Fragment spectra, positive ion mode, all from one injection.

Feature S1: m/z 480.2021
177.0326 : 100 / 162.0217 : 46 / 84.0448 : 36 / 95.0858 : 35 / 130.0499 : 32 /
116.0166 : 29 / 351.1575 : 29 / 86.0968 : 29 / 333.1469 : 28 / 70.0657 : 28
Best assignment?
Low-mass fragments fit 130.0499 C5H8NO3+, 95.0858 C7H11+, 86.0968 C5H12N+, 84.0448 C4H6NO+, 70.0657 C4H8N+. Often a marker: 84.0448 (glutamate or glutamine fragment), 70.0657 (proline immonium); isomers are possible. Retention 140 s.

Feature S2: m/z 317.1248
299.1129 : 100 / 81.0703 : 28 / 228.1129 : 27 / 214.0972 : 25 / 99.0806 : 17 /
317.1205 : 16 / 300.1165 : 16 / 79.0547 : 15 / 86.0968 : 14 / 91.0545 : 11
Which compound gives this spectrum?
C15H17N4O4+; most likely C15H16N4O4 as [M+H]+. No structure assigned. Likely class: Pteridines and derivatives. A better scan would help confirm this. Retention 141 s.
Annotated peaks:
- 299.1129 C15H15N4O3+ (H2O lost)
- 228.1129 C13H14N3O+ (C2H3NO3 lost)
- 214.0972 C12H12N3O+ (C3H5NO3 lost)
- 99.0806 C6H11O+
- 91.0545 C7H7+
- 86.0968 C5H12N+
- 81.0703 C6H9+
- 79.0547 C6H7+

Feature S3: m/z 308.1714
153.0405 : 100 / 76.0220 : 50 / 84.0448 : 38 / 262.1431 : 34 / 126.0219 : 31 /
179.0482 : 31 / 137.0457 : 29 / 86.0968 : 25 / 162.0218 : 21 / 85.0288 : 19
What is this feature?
Best ion formula, uncertain: C13H26NO7+. The call may need more than this one scan. Retention 137 s.
Annotated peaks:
- 153.0405 C4H9O6+ (C9H17NO lost)
- 137.0457 C4H9O5+ (C9H17NO2 lost)
- 86.0968 C5H12N+
- 85.0288 C4H5O2+
- 84.0448 C4H6NO+

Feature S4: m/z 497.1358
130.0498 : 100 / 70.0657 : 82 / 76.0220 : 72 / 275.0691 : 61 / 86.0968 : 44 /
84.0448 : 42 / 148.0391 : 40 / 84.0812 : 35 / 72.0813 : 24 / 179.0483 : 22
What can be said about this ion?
Best ion formula, uncertain: C20H25N4O9S+. A better scan would help confirm this. Retention 136 s.
Candidates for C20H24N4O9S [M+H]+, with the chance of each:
- CC(=O)NC(CCC(=O)NC(CSC(=O)c1ccccc1NC=O)C(=O)NCC(=O)O)C(=O)O (in silico), p=0.11
- not listed, p=0.89
Annotated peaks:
- 275.0691 C10H15N2O5S+
- 179.0483 C5H11N2O3S+
- 148.0391 C8H6NO2+
- 130.0498 C5H8NO3+
- 86.0968 C5H12N+
- 84.0812 C5H10N+
- 84.0448 C4H6NO+
- 76.0220 C2H6NS+
- 72.0813 C4H10N+
- 70.0657 C4H8N+

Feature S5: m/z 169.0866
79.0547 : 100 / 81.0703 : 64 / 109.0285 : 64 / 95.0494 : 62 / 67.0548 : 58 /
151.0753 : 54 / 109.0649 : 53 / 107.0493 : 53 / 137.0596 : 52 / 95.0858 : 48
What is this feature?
Precursor loses C2H4O2 to 109.0649, C2H2O3 to 95.0858. Low-mass fragments fit 95.0858 C7H11+, 95.0494 C6H7O+, 81.0703 C6H9+, 79.0547 C6H7+, 67.0548 C5H7+. Retention 137 s.

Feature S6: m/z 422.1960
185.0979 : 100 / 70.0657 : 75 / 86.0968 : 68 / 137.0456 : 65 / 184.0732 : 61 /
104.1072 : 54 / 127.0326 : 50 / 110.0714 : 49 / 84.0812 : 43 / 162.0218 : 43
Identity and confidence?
Low-mass fragments fit 110.0714 C5H8N3+, 104.1072 C5H14NO+, 86.0968 C5H12N+, 84.0812 C5H10N+, 70.0657 C4H8N+. Often a marker: 110.0714 (histidine immonium), 104.1072 (choline), 84.0812 (lysine or pipecolate immonium); isomers are possible. Retention 138 s.

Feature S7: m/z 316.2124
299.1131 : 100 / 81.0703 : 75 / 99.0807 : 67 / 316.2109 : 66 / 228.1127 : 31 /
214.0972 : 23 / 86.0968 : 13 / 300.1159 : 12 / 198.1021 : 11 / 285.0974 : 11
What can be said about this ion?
Best ion formula, uncertain: C16H30NO5+. A better scan would help confirm this. Retention 140 s.

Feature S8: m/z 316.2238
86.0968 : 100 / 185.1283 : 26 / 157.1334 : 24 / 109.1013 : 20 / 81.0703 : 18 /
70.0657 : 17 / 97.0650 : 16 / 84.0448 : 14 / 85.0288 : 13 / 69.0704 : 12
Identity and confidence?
C15H30N3O4+; most likely C15H29N3O4 as [M+H]+. No structure assigned. A better scan would help confirm this. Retention 138 s.
Annotated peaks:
- 185.1283 C9H17N2O2+ (C6H13NO2 lost)
- 157.1334 C8H17N2O+ (C7H13NO3 lost)
- 109.1013 C8H13+
- 97.0650 C6H9O+
- 86.0968 C5H12N+
- 85.0288 C4H5O2+
- 84.0448 C4H6NO+
- 81.0703 C6H9+
- 70.0657 C4H8N+
- 69.0704 C5H9+

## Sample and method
Source: Mus musculus
Instrument: Q Exactive Plus
Study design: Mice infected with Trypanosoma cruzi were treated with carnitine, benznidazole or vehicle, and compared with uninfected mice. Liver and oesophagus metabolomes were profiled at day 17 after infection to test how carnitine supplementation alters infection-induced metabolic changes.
Strain: C3H/HeJ
Method: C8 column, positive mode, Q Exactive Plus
Treatment: infected, benznidazole
Material: liver
Health: acute Chagas disease
Time: 17 days after infection
Dataset: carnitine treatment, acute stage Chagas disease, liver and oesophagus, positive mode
